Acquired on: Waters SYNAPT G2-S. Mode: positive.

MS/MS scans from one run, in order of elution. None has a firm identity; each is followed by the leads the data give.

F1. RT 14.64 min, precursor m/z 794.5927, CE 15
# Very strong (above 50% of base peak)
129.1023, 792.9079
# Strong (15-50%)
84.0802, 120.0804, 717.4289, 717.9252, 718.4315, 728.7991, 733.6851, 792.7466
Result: Unknown. The spectrum may be mixed.

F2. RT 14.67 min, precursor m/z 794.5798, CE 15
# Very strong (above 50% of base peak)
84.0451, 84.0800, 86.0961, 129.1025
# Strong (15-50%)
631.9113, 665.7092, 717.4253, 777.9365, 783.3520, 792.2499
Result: Not annotated. The spectrum may be mixed.

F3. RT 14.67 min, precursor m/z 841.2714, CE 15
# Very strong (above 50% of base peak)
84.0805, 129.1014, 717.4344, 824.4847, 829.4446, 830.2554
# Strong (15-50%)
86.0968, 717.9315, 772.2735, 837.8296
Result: No confident match or formula. The spectrum may be mixed.

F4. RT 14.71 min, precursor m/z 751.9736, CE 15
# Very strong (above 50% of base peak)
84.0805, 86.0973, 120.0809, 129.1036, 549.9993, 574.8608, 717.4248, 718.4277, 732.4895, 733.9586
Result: Precursor loses H2O to 733.9586. The spectrum may be mixed.

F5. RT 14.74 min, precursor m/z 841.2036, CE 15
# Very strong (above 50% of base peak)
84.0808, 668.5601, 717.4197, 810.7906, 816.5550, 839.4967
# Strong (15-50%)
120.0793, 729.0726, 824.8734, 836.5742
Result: Unknown. The spectrum may be mixed.

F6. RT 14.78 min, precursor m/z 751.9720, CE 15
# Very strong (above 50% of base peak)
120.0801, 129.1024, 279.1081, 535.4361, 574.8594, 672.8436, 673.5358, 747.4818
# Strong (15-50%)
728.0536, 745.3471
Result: Not annotated. The spectrum may be mixed.

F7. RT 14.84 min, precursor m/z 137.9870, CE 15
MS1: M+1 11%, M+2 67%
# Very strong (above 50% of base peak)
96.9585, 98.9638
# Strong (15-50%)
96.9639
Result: Likely inorganic or metal-containing ion. A better scan would help confirm this.

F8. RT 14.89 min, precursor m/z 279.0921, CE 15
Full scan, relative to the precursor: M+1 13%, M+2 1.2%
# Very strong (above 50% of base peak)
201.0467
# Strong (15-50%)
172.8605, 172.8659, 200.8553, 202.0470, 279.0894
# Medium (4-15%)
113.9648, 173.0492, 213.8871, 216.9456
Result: Tentatively Triphenylphosphine oxide, O=P(c1ccccc1)(c1ccccc1)c1ccccc1 (C18H15OP, [M+H]+). Much of the strong signal is not assigned to this ion.
